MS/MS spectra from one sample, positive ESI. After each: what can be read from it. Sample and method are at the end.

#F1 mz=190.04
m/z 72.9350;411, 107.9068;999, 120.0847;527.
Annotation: Likely inorganic or metal-containing ion. A better scan would help confirm this. (p = 0.78). It comes off at 495 s.

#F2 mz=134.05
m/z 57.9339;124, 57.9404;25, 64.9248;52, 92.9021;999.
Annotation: Likely inorganic or metal-containing ion. (p = 0.80). It comes off at 498 s.

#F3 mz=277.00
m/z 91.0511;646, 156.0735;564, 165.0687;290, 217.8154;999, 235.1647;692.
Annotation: Likely inorganic or metal-containing ion. A better scan would help confirm this. (p = 0.78). It comes off at 494 s.

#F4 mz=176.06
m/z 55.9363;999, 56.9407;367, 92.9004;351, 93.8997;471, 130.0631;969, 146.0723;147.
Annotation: Likely inorganic or metal-containing ion. (p = 0.80). It comes off at 495 s.

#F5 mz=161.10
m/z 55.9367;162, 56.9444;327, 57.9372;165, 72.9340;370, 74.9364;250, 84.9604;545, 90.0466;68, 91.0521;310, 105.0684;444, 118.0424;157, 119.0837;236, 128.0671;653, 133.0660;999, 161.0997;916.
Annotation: Likely inorganic or metal-containing ion. A better scan would help confirm this. (p = 0.78). It comes off at 496 s.

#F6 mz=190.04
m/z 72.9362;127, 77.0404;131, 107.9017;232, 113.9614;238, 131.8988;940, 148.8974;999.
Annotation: Likely inorganic or metal-containing ion. (p = 0.80). It comes off at 498 s.

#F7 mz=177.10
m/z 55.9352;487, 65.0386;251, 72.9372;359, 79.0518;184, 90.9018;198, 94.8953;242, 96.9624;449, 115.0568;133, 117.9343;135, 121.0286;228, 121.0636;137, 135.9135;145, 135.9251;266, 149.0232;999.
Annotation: Likely inorganic or metal-containing ion. A better scan would help confirm this. (p = 0.78). It comes off at 496 s.

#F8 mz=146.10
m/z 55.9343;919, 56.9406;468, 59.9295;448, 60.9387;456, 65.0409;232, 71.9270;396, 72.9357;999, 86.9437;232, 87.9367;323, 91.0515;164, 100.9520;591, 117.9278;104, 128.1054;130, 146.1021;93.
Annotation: Likely inorganic or metal-containing ion. (p = 0.80). It comes off at 496 s.

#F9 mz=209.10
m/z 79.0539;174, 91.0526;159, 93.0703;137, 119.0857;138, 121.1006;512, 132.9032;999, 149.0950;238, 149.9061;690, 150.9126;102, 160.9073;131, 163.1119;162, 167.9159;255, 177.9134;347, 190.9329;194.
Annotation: Likely inorganic or metal-containing ion. (p = 0.80). It comes off at 494 s.

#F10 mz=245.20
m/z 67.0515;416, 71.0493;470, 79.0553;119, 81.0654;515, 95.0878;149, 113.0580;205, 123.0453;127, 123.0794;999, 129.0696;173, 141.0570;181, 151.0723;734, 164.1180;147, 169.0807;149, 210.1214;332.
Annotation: Likely inorganic or metal-containing ion. A better scan would help confirm this. (p = 0.78). It comes off at 494 s.

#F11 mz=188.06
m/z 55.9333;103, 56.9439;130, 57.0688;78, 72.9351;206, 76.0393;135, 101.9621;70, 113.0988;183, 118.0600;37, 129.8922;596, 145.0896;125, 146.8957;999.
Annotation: Likely inorganic or metal-containing ion. (p = 0.80). It comes off at 495 s.

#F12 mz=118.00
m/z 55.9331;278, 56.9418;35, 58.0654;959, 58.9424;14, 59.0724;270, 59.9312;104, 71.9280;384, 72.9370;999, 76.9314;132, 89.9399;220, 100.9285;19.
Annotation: Likely inorganic or metal-containing ion. (p = 0.80). It comes off at 496 s.

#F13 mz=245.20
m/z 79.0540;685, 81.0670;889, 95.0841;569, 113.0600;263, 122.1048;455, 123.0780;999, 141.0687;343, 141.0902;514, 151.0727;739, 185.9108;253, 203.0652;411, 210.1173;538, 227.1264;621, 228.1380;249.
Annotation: Likely inorganic or metal-containing ion. A better scan would help confirm this. (p = 0.78). It comes off at 497 s.

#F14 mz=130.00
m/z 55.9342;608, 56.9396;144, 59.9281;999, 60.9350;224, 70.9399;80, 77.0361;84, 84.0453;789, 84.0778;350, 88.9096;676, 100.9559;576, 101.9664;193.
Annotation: Likely inorganic or metal-containing ion. (p = 0.80). It comes off at 497 s.

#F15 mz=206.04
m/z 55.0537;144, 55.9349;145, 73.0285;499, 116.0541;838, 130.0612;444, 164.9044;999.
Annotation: Likely inorganic or metal-containing ion. A better scan would help confirm this. (p = 0.78). It comes off at 495 s.

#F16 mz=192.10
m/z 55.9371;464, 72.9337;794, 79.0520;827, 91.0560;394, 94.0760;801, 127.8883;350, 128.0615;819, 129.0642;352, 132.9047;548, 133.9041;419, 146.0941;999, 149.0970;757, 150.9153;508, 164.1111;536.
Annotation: Likely inorganic or metal-containing ion. A better scan would help confirm this. (p = 0.78). It comes off at 496 s.

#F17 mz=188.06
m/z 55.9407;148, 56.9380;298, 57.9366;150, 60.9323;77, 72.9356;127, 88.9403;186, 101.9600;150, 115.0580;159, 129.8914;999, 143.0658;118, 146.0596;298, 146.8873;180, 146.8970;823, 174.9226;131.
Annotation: Likely inorganic or metal-containing ion. A better scan would help confirm this. (p = 0.78). It comes off at 498 s.

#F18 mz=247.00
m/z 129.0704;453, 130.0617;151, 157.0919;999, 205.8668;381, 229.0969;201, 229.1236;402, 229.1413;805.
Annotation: Likely inorganic or metal-containing ion. A better scan would help confirm this. (p = 0.78). It comes off at 494 s.

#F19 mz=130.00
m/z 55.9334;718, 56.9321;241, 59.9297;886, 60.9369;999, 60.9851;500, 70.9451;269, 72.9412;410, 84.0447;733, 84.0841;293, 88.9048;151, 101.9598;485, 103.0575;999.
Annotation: Likely inorganic or metal-containing ion. (p = 0.80). It comes off at 494 s.

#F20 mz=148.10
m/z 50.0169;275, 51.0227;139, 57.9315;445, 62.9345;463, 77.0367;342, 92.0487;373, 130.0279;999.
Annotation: Likely inorganic or metal-containing ion. A better scan would help confirm this. (p = 0.78). It comes off at 496 s.

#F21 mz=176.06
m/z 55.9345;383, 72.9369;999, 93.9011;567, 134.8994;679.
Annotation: Likely inorganic or metal-containing ion. A better scan would help confirm this. (p = 0.78). It comes off at 498 s.

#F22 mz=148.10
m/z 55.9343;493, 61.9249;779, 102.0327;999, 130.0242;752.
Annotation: Likely inorganic or metal-containing ion. A better scan would help confirm this. (p = 0.76). It comes off at 498 s.

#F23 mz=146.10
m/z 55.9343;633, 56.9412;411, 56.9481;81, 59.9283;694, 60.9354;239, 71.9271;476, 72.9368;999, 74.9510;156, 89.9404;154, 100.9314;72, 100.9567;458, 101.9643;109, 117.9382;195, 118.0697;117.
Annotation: Likely inorganic or metal-containing ion. (p = 0.80). It comes off at 498 s.

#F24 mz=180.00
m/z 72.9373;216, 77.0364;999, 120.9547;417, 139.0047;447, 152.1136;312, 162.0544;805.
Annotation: Likely inorganic or metal-containing ion. A better scan would help confirm this. (p = 0.78). It comes off at 494 s.

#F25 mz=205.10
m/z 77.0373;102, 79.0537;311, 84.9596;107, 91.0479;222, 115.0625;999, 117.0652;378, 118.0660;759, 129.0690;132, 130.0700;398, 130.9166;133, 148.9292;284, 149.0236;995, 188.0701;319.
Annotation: Likely inorganic or metal-containing ion. A better scan would help confirm this. (p = 0.78). It comes off at 496 s.

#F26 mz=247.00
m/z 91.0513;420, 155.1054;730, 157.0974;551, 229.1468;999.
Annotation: Likely inorganic or metal-containing ion. A better scan would help confirm this. (p = 0.78). It comes off at 497 s.

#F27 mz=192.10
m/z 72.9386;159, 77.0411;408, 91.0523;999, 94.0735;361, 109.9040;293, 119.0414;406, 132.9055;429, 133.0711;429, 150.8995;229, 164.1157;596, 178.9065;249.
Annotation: Likely inorganic or metal-containing ion. A better scan would help confirm this. (p = 0.78). It comes off at 498 s.

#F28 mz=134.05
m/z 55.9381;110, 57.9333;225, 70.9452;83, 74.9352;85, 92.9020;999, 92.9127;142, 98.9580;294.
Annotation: Likely inorganic or metal-containing ion. A better scan would help confirm this. (p = 0.78). It comes off at 495 s.

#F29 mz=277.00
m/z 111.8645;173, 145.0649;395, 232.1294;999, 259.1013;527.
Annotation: Likely inorganic or metal-containing ion. A better scan would help confirm this. (p = 0.78). It comes off at 496 s.

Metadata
Organism or sample type: Mus musculus
Instrument: ABI Sciex 5600 TripleTOF
Sample metadata: genotype: wild type; material: serum; treatment: none (chow diet); chromatography: Reversed phase; ACQUITY UPLC BEH C18 (100 x 2.1mm,1.7um)
Study: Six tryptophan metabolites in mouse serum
